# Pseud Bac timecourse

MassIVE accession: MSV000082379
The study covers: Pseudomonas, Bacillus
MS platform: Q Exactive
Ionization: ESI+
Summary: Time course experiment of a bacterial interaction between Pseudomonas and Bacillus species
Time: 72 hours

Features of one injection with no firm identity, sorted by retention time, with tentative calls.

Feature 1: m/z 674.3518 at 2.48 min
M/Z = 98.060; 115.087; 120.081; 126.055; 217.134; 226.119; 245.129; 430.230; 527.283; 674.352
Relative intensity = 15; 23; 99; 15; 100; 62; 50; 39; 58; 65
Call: Likely CC(C)C(NC(=O)C(CO)NC(=O)C(CCC(N)=O)NC(=O)C1CCCN1C(=O)C1CCCN1C(=O)C(N)Cc1ccccc1)C(=O)O or a close isomer (C32H47N7O9, [M+H]+). Confidence 0.75.
Fragment ions: 98.060 C5H8NO+; 115.087 C5H11N2O+; 120.081 C8H10N+; 126.055 C6H8NO2+; 217.134 C13H17N2O+; 226.119 C10H16N3O3+; 245.129 C14H17N2O2+; 430.230 C18H32N5O7+; 527.283 C23H39N6O8+ (C9H9NO lost); 674.352 C32H48N7O9+ (precursor)
Possible structures for C32H47N7O9 [M+H]+ (probability): CC(C)C(NC(=O)C(CO)NC(=O)C(CCC(N)=O)NC(=O)C1CCCN1C(=O)C1CCCN1C(=O)C(N)Cc1ccccc1)C(=O)O, p=75%; other, p=25%

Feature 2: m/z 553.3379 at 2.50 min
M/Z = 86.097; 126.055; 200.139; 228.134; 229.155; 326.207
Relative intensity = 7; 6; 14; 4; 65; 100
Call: Tentatively CCC(C)C(NC(=O)C(N)CC(N)=O)C(=O)N1CCCC1C(=O)N1CCCC1C(=O)NC(CC(C)C)C(=O)O or a related isomer (C26H44N6O7, [M+H]+). Likely class: Polypeptides. Confidence 0.53.
Fragment ions: 86.097 C5H12N+; 126.055 C6H8NO2+; 200.139 C9H18N3O2+; 228.134 C10H18N3O3+; 229.155 C11H21N2O3+; 326.207 C16H28N3O4+
Possible structures for C26H44N6O7 [M+H]+ (probability): CCC(C)C(NC(=O)C(N)CC(N)=O)C(=O)N1CCCC1C(=O)N1CCCC1C(=O)NC(CC(C)C)C(=O)O, p=30%; CCC(C)C(NC(=O)C1CCCN1C(=O)C1CCCN1C(=O)C(NC(=O)C(N)CC(N)=O)C(C)CC)C(=O)O (in silico), p=10%; other, p=60%

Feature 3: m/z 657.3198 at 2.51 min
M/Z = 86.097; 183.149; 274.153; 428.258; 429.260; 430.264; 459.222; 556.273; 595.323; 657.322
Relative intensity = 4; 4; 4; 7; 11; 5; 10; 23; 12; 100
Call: Likely formula C30H46N6O9 ([M+Na]+, ion C30H46N6NaO9+). Likely class: Polypeptides. A better scan would help confirm this. Confidence 0.92.
Fragment ions: 86.097 C5H12N+; 183.149 C10H19N2O+; 274.153 C13H21N3NaO2+; 556.273 C26H39N5NaO7+ (C4H7NO2 lost); 595.323 C29H44N6NaO6+ (CH2O3 lost); 657.322 C30H46N6NaO9+ (precursor)
Possible structures for C30H46N6O9 [M+Na]+ (probability): CC(C)CC(NC(=O)C1CCCN1C(=O)C1CCC(=O)N1)C(=O)N1CCCC1C(=O)N1CCCC1C(=O)NC(C(=O)O)C(C)O (in silico), p=11%; CCC(C)C(NC(=O)C1CCCN1C(=O)C1CCC(=O)N1)C(=O)N1CCCC1C(=O)N1CCCC1C(=O)NC(C(=O)O)C(C)O (in silico), p=7%; other, p=82%

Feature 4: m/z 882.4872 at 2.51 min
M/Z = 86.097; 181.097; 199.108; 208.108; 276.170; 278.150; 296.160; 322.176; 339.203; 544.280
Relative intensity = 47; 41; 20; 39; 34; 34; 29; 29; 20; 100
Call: Small ions: 86.097 C5H12N+. Possible markers: 86.097 (leucine or isoleucine immonium). Formula: undetermined. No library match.

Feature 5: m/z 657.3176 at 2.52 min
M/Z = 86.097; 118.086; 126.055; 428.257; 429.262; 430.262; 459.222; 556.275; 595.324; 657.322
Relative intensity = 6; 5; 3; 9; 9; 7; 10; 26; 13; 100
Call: Small ions: 118.086 C5H12NO2+, 86.097 C5H12N+. Possible markers: 86.097 (leucine or isoleucine immonium). Formula: undetermined. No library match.

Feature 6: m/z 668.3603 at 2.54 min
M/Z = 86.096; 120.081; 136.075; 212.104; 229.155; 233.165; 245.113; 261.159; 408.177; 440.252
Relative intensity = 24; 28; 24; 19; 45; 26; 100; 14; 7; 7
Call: Likely formula C30H49N7O10 ([M+H]+, ion C30H50N7O10+). Likely class: Peptidomimetics. A better scan would help confirm this. Confidence 0.83.
Fragment ions: 86.096 C5H12N+; 120.081 C8H10N+; 136.075 C8H10NO+; 212.104 C9H14N3O3+; 229.155 C11H21N2O3+; 233.165 C14H21N2O+; 245.113 C10H17N2O5+; 408.177 C19H26N3O7+; 440.252 C20H34N5O6+

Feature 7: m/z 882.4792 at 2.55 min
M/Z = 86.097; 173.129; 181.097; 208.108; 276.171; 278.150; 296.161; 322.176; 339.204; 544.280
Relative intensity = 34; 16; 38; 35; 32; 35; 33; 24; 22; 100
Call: Small ions: 86.097 C5H12N+. Possible markers: 86.097 (leucine or isoleucine immonium). Formula: undetermined. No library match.

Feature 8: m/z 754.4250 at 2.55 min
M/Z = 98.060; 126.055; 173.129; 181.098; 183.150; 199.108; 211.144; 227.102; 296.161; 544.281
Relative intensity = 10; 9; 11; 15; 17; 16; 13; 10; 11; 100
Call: Small ions: 126.055 C6H8NO2+, 98.060 C5H8NO+. Formula: undetermined. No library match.

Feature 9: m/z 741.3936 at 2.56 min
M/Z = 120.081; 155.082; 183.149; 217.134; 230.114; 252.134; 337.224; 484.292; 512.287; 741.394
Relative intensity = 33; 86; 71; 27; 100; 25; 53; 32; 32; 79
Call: Likely formula C36H52N8O9 ([M+H]+, ion C36H53N8O9+). Confidence 0.85.
Fragment ions: 120.081 C8H10N+; 155.082 C7H11N2O2+; 183.149 C10H19N2O+; 217.134 C13H17N2O+; 252.134 C12H18N3O3+; 741.394 C36H53N8O9+ (precursor)
Possible structures for C36H52N8O9 [M+H]+ (probability): CCC(C)C(NC(=O)C1CCCN1C(=O)CNC(=O)C1CCCN1C(=O)C(N)Cc1ccccc1)C(=O)N1CCCC1C(=O)NC(CC(N)=O)C(=O)O, p=47%; other, p=53%

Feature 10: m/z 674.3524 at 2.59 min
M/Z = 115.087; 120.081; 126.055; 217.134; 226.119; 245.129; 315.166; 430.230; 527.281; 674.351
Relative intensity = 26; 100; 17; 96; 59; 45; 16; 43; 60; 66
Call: Likely CC(C)C(NC(=O)C(CO)NC(=O)C(CCC(N)=O)NC(=O)C1CCCN1C(=O)C1CCCN1C(=O)C(N)Cc1ccccc1)C(=O)O or a close isomer (C32H47N7O9, [M+H]+). Likely class: Polypeptides. Confidence 0.74.
Fragment ions: 115.087 C5H11N2O+; 120.081 C8H10N+; 126.055 C6H8NO2+; 217.134 C13H17N2O+; 226.119 C10H16N3O3+; 245.129 C14H17N2O2+; 430.230 C18H32N5O7+; 527.281 C23H39N6O8+ (C9H9NO lost); 674.351 C32H48N7O9+ (precursor)
Possible structures for C32H47N7O9 [M+H]+ (probability): CC(C)C(NC(=O)C(CO)NC(=O)C(CCC(N)=O)NC(=O)C1CCCN1C(=O)C1CCCN1C(=O)C(N)Cc1ccccc1)C(=O)O, p=74%; other, p=26%

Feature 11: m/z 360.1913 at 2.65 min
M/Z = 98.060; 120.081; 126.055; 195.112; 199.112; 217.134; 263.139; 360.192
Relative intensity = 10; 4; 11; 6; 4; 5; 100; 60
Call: Tentatively Pro-Pro-Phe, O=C(O)C(Cc1ccccc1)NC(=O)C1CCCN1C(=O)C1CCCN1 or a related isomer (C19H25N3O4, [M+H]+). Likely class: Polypeptides. Confidence 0.53.
Fragment ions: 98.060 C5H8NO+; 120.081 C8H10N+; 126.055 C6H8NO2+; 195.112 C10H15N2O2+ (C9H11NO2 lost); 199.112 C14H15O+ (C5H11N3O3 lost); 217.134 C13H17N2O+ (C6H9NO3 lost); 263.139 C14H19N2O3+ (C5H7NO lost); 360.192 C19H26N3O4+ (precursor)
Possible structures for C19H25N3O4 [M+H]+ (probability): Pro-Pro-Phe, O=C(O)C(Cc1ccccc1)NC(=O)C1CCCN1C(=O)C1CCCN1, p=34%; Pro-Phe-Pro, O=C(NC(Cc1ccccc1)C(=O)N1CCCC1C(=O)O)C1CCCN1, p=9%; other, p=57%

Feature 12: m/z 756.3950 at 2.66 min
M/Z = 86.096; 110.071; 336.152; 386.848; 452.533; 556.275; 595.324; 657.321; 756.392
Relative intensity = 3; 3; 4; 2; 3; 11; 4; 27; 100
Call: Small ions: 110.071 C5H8N3+, 86.096 C5H12N+. Formula: undetermined. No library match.

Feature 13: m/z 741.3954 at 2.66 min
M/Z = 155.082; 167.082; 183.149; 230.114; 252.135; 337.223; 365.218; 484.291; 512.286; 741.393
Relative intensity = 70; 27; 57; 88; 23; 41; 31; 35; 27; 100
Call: Ion formula probably C36H53N8O9+. Confidence 0.55.
Fragment ions: 155.082 C7H11N2O2+; 167.082 C8H11N2O2+; 183.149 C10H19N2O+; 230.114 C9H16N3O4+; 252.135 C12H18N3O3+; 741.393 C36H53N8O9+ (precursor)
Possible structures for C36H52N8O9 [M+H]+ (probability): CCC(C)C(NC(=O)C1CCCN1C(=O)CNC(=O)C1CCCN1C(=O)C(N)Cc1ccccc1)C(=O)N1CCCC1C(=O)NC(CC(N)=O)C(=O)O, p=30%; other, p=70%

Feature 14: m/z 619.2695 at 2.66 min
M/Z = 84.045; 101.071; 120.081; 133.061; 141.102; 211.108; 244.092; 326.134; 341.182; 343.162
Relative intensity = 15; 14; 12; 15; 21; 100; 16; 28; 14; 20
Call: Small ions: 141.102 C7H13N2O+, 120.081 C8H10N+, 101.071 C4H9N2O+, 84.045 C4H6NO+. Formula: undetermined. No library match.

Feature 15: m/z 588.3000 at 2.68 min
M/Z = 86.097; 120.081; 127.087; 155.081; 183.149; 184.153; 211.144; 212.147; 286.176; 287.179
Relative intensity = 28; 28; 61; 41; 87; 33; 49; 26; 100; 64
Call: Likely formula C29H41N5O8 ([M+H]+, ion C29H42N5O8+). Confidence 0.77.
Fragment ions: 86.097 C5H12N+; 120.081 C8H10N+; 127.087 C6H11N2O+; 155.081 C7H11N2O2+; 183.149 C10H19N2O+; 211.144 C11H19N2O2+; 286.176 C13H24N3O4+; 287.179 C22H23+

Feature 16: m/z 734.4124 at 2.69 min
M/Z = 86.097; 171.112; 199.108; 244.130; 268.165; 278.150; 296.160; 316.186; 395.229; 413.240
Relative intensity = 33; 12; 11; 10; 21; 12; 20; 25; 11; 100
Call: Ion formula probably C35H56N7O10+. Confidence 0.55.
Fragment ions: 86.097 C5H12N+; 171.112 C8H15N2O2+; 199.108 C9H15N2O3+; 268.165 C13H22N3O3+; 278.150 C14H20N3O3+; 296.160 C14H22N3O4+; 316.186 C14H26N3O5+

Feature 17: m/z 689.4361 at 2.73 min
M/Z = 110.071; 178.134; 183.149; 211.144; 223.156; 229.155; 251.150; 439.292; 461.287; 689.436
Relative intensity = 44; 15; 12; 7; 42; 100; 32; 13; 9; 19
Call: Tentatively CC(C)CC(NC(=O)C1CCCN1C(=O)C(CC(C)C)NC(=O)C1CCCN1C(=O)C(CC(C)C)NC(=O)C(N)Cc1cnc[nH]1)C(=O)O or a related isomer (C34H56N8O7, [M+H]+). Confidence 0.51.
Fragment ions: 110.071 C5H8N3+; 178.134 C10H16N3+; 183.149 C10H19N2O+; 211.144 C11H19N2O2+; 223.156 C11H19N4O+; 229.155 C11H21N2O3+; 461.287 C23H37N6O4+; 689.436 C34H57N8O7+ (precursor)
Possible structures for C34H56N8O7 [M+H]+ (probability): CC(C)CC(NC(=O)C1CCCN1C(=O)C(CC(C)C)NC(=O)C1CCCN1C(=O)C(CC(C)C)NC(=O)C(N)Cc1cnc[nH]1)C(=O)O, p=31%; CC(C)CC(N)C(=O)NC(Cc1cnc[nH]1)C(=O)NC(CC(C)C)C(=O)N1CCCC1C(=O)NC(CC(C)C)C(=O)N1CCCC1C(=O)O, p=4%; other, p=65%

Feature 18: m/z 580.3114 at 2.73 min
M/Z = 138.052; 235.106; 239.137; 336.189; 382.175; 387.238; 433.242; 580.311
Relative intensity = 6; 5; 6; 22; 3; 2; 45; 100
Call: Likely CC(C)C(N)C(=O)NC(C(=O)N1CCCC1C(=O)N1CCCC1C(=O)NC(Cc1ccccc1)C(=O)O)C(C)C or a close isomer (C29H43N5O6, [M+Na]+). Likely class: Polypeptides. Confidence 0.78.
Fragment ions: 138.052 C5H9NNaO2+; 235.106 C10H16N2NaO3+; 239.137 C10H20N2NaO3+; 433.242 C20H34N4NaO5+ (C9H9NO lost); 580.311 C29H43N5NaO6+ (precursor)
Possible structures for C29H43N5O6 [M+Na]+ (probability): CC(C)C(N)C(=O)NC(C(=O)N1CCCC1C(=O)N1CCCC1C(=O)NC(Cc1ccccc1)C(=O)O)C(C)C, p=78%; other, p=22%

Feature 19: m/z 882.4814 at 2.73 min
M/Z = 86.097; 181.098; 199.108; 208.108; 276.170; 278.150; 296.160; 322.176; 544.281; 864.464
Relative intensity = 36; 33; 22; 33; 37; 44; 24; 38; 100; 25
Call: Small ions: 86.097 C5H12N+. Possible markers: 86.097 (leucine or isoleucine immonium). Formula: undetermined. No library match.

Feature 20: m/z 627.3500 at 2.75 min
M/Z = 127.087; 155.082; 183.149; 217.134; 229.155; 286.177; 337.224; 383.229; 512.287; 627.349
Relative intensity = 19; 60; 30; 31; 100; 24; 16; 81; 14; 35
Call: Likely Isoleucine, L-prolyl-phenylalanyl-prolylglycyl-prolyl-, CCC(C)C(NC(=O)C1CCCN1C(=O)CNC(=O)C1CCCN1C(=O)C(Cc1ccccc1)NC(=O)C1CCCN1)C(=O)O or a close isomer (C32H46N6O7, [M+H]+). Likely class: Polypeptides. Confidence 0.72.
Fragment ions: 127.087 C6H11N2O+; 155.082 C7H11N2O2+; 183.149 C10H19N2O+; 217.134 C13H17N2O+; 229.155 C11H21N2O3+; 286.177 C13H24N3O4+; 337.224 C17H29N4O3+; 383.229 C18H31N4O5+; 512.287 C27H38N5O5+ (C5H9NO2 lost); 627.349 C32H47N6O7+ (precursor)
Possible structures for C32H46N6O7 [M+H]+ (probability): Isoleucine, L-prolyl-phenylalanyl-prolylglycyl-prolyl-, CCC(C)C(NC(=O)C1CCCN1C(=O)CNC(=O)C1CCCN1C(=O)C(Cc1ccccc1)NC(=O)C1CCCN1)C(=O)O, p=72%; CC(C)CC(NC(=O)C1CCCN1C(=O)CNC(=O)C1CCCN1C(=O)C(Cc1ccccc1)NC(=O)C1CCCN1)C(=O)O (in silico), p=3%; other, p=25%

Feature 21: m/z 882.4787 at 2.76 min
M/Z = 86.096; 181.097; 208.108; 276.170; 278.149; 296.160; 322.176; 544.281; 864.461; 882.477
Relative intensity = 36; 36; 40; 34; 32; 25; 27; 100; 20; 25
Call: Small ions: 86.096 C5H12N+. Possible markers: 86.096 (leucine or isoleucine immonium). Formula: undetermined. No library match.

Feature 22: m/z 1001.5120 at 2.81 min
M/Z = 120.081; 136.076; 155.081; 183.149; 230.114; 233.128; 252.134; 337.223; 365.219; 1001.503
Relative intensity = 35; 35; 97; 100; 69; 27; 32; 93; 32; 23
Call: Tentatively CCC(C)C(NC(=O)C1CCCN1C(=O)CNC(=O)C1CCCN1C(=O)C(Cc1ccccc1)NC(=O)C1CCCN1C(=O)C(N)Cc1ccc(O)cc1)C(=O)N1CCCC1C(=O)NC(CC(N)=O)C(=O)O or a related isomer (C50H68N10O12, [M+H]+). Confidence 0.52.
Fragment ions: 120.081 C8H10N+; 136.076 C8H10NO+; 155.081 C7H11N2O2+; 183.149 C10H19N2O+; 230.114 C9H16N3O4+; 233.128 C13H17N2O2+; 252.134 C12H18N3O3+; 1001.503 C50H69N10O12+ (precursor)
Possible structures for C50H68N10O12 [M+H]+ (probability): CCC(C)C(NC(=O)C1CCCN1C(=O)CNC(=O)C1CCCN1C(=O)C(Cc1ccccc1)NC(=O)C1CCCN1C(=O)C(N)Cc1ccc(O)cc1)C(=O)N1CCCC1C(=O)NC(CC(N)=O)C(=O)O, p=39%; other, p=61%

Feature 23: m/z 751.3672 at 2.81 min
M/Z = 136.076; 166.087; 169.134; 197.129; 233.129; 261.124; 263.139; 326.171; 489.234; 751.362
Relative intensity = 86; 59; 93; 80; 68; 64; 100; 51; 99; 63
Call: Likely CC(C)C(NC(=O)C1CCCN1C(=O)C(N)Cc1ccc(O)cc1)C(=O)NC(CCC(=O)O)C(=O)N1CCCC1C(=O)NC(Cc1ccccc1)C(=O)O or a close isomer (C38H50N6O10, [M+H]+). Likely class: Carboxylic acids and derivatives. Confidence 0.79.
Fragment ions: 136.076 C8H10NO+; 166.087 C9H12NO2+; 169.134 C9H17N2O+; 197.129 C10H17N2O2+; 233.129 C13H17N2O2+; 261.124 C14H17N2O3+; 263.139 C14H19N2O3+; 326.171 C15H24N3O5+; 489.234 C24H33N4O7+; 751.362 C38H51N6O10+ (precursor)
Possible structures for C38H50N6O10 [M+H]+ (probability): CC(C)C(NC(=O)C1CCCN1C(=O)C(N)Cc1ccc(O)cc1)C(=O)NC(CCC(=O)O)C(=O)N1CCCC1C(=O)NC(Cc1ccccc1)C(=O)O, p=79%; other, p=21%

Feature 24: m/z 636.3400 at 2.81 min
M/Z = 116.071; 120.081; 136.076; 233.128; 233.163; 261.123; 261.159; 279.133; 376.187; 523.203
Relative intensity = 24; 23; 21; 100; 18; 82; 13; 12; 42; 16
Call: Likely formula C34H45N5O7 ([M+H]+, ion C34H46N5O7+). A better scan would help confirm this. Confidence 0.92.
Fragment ions: 116.071 C5H10NO2+; 120.081 C8H10N+; 136.076 C8H10NO+; 233.128 C13H17N2O2+; 261.123 C14H17N2O3+; 261.159 C15H21N2O2+; 279.133 C14H19N2O4+; 376.187 C19H26N3O5+
Possible structures for C34H45N5O7 [M+H]+ (probability): CC(C)CC(NC(=O)C(N)Cc1ccccc1)C(=O)N1CCCC1C(=O)NC(Cc1ccc(O)cc1)C(=O)N1CCCC1C(=O)O (in silico), p=5%; CCC(C)C(NC(=O)C(N)Cc1ccccc1)C(=O)N1CCCC1C(=O)NC(Cc1ccc(O)cc1)C(=O)N1CCCC1C(=O)O (in silico), p=5%; other, p=90%

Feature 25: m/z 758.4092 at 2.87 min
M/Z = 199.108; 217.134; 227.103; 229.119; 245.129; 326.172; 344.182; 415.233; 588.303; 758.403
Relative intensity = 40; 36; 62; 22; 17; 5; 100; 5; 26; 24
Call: Likely formula C37H55N7O10 ([M+H]+, ion C37H56N7O10+). Confidence 0.81.
Fragment ions: 199.108 C9H15N2O3+; 217.134 C13H17N2O+; 227.103 C10H15N2O4+; 245.129 C14H17N2O2+; 588.303 C29H42N5O8+ (C8H14N2O2 lost); 758.403 C37H56N7O10+ (precursor)
Possible structures for C37H55N7O10 [M+H]+ (probability): CC(NC(=O)C(N)C(C)C)C(=O)N1CCCC1C(=O)NC(Cc1ccccc1)C(=O)N1CCCC1C(=O)NC(CCC(=O)O)C(=O)NC(C(=O)O)C(C)C (in silico), p=15%; other, p=85%

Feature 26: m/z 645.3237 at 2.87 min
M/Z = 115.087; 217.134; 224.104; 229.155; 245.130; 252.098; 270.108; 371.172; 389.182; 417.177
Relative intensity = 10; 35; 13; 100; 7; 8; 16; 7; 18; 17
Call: Small ions: 115.087 C5H11N2O+. Formula: undetermined. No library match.

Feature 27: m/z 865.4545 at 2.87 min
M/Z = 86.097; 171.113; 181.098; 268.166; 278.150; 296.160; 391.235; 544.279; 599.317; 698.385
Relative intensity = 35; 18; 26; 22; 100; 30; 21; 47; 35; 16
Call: Small ions: 171.113 C8H15N2O2+, 86.097 C5H12N+. Possible markers: 86.097 (leucine or isoleucine immonium). Formula: undetermined. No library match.

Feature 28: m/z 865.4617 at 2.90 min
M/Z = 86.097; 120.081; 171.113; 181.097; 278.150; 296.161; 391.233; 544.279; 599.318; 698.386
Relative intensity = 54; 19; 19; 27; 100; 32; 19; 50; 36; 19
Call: Ion formula probably C38H66N8NaO13+. This ion alone may not settle the call. Confidence 0.54.
Fragment ions: 86.097 C5H12N+; 120.081 C8H10N+; 171.113 C8H15N2O2+; 181.097 C9H13N2O2+; 278.150 C14H20N3O3+

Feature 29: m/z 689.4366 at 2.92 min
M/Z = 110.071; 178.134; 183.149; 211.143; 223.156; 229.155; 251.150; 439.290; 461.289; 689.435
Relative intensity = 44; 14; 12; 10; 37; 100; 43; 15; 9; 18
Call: Tentatively CC(C)CC(NC(=O)C1CCCN1C(=O)C(CC(C)C)NC(=O)C1CCCN1C(=O)C(CC(C)C)NC(=O)C(N)Cc1cnc[nH]1)C(=O)O or a related isomer (C34H56N8O7, [M+H]+). Confidence 0.51.
Fragment ions: 110.071 C5H8N3+; 178.134 C10H16N3+; 183.149 C10H19N2O+; 211.143 C11H19N2O2+; 223.156 C11H19N4O+; 229.155 C11H21N2O3+; 689.435 C34H57N8O7+ (precursor)
Possible structures for C34H56N8O7 [M+H]+ (probability): CC(C)CC(NC(=O)C1CCCN1C(=O)C(CC(C)C)NC(=O)C1CCCN1C(=O)C(CC(C)C)NC(=O)C(N)Cc1cnc[nH]1)C(=O)O, p=31%; CC(C)CC(N)C(=O)NC(Cc1cnc[nH]1)C(=O)NC(CC(C)C)C(=O)N1CCCC1C(=O)NC(CC(C)C)C(=O)N1CCCC1C(=O)O, p=4%; other, p=65%

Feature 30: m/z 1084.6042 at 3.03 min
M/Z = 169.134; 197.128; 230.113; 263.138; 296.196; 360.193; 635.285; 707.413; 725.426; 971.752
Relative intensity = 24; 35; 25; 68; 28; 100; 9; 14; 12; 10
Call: Tentatively CC(C)C(NC(=O)C(NC(=O)C1CCCN1C(=O)C(NC(=O)C(CCC(N)=O)NC(=O)C(N)C(C)O)C(C)O)C(C)C)C(=O)NC(C(=O)N1CCCC1C(=O)N1CCCC1C(=O)NC(Cc1ccccc1)C(=O)O)C(C)C or a related isomer (C52H81N11O14, [M+H]+). Likely class: Carboxylic acids and derivatives. Confidence 0.50.
Fragment ions: 169.134 C9H17N2O+; 197.128 C10H17N2O2+; 230.113 C9H16N3O4+; 263.138 C14H19N2O3+
Possible structures for C52H81N11O14 [M+H]+ (probability): CC(C)C(NC(=O)C(NC(=O)C1CCCN1C(=O)C(NC(=O)C(CCC(N)=O)NC(=O)C(N)C(C)O)C(C)O)C(C)C)C(=O)NC(C(=O)N1CCCC1C(=O)N1CCCC1C(=O)NC(Cc1ccccc1)C(=O)O)C(C)C, p=35%; other, p=65%

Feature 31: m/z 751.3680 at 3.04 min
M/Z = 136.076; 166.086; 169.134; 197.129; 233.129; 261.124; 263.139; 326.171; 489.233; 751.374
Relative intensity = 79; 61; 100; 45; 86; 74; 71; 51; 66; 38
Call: Likely CC(C)C(NC(=O)C1CCCN1C(=O)C(N)Cc1ccc(O)cc1)C(=O)NC(CCC(=O)O)C(=O)N1CCCC1C(=O)NC(Cc1ccccc1)C(=O)O or a close isomer (C38H50N6O10, [M+H]+). Confidence 0.79.
Fragment ions: 136.076 C8H10NO+; 166.086 C9H12NO2+; 169.134 C9H17N2O+; 197.129 C10H17N2O2+; 233.129 C13H17N2O2+; 261.124 C14H17N2O3+; 263.139 C14H19N2O3+; 326.171 C15H24N3O5+; 489.233 C24H33N4O7+; 751.374 C38H51N6O10+ (precursor)
Possible structures for C38H50N6O10 [M+H]+ (probability): CC(C)C(NC(=O)C1CCCN1C(=O)C(N)Cc1ccc(O)cc1)C(=O)NC(CCC(=O)O)C(=O)N1CCCC1C(=O)NC(Cc1ccccc1)C(=O)O, p=79%; other, p=21%

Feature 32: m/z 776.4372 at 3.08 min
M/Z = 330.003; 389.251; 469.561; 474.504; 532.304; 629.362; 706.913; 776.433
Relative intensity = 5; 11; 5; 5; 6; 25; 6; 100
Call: Likely formula C39H59N7O8 ([M+Na]+, ion C39H59N7NaO8+). Confidence 0.74.
Possible structures for C39H59N7O8 [M+Na]+ (probability): CC(C)C(N)C(=O)N1CCCC1C(=O)NC(C(=O)NC(C(=O)N1CCCC1C(=O)N1CCCC1C(=O)NC(Cc1ccccc1)C(=O)O)C(C)C)C(C)C (in silico), p=14%; other, p=86%

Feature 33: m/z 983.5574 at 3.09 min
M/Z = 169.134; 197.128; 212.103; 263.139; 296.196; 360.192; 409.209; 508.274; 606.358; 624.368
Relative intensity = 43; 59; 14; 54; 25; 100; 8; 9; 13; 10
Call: Likely formula C48H74N10O12 ([M+H]+, ion C48H75N10O12+). Likely class: Polypeptides. Confidence 0.81.
Fragment ions: 169.134 C9H17N2O+; 197.128 C10H17N2O2+; 212.103 C9H14N3O3+; 263.139 C14H19N2O3+

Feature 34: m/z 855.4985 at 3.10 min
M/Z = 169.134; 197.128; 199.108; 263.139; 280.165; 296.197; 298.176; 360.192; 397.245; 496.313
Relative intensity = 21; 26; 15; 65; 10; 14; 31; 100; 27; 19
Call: Tentatively CC(C)C(NC(=O)C(NC(=O)C1CCCN1C(=O)C(N)C(C)O)C(C)C)C(=O)NC(C(=O)N1CCCC1C(=O)N1CCCC1C(=O)NC(Cc1ccccc1)C(=O)O)C(C)C or a related isomer (C43H66N8O10, [M+H]+). Likely class: Polypeptides. Confidence 0.64.
Fragment ions: 169.134 C9H17N2O+; 197.128 C10H17N2O2+; 199.108 C9H15N2O3+; 263.139 C14H19N2O3+; 280.165 C14H22N3O3+; 296.197 C15H26N3O3+; 298.176 C14H24N3O4+
Possible structures for C43H66N8O10 [M+H]+ (probability): CC(C)C(NC(=O)C(NC(=O)C1CCCN1C(=O)C(N)C(C)O)C(C)C)C(=O)NC(C(=O)N1CCCC1C(=O)N1CCCC1C(=O)NC(Cc1ccccc1)C(=O)O)C(C)C, p=64%; other, p=36%
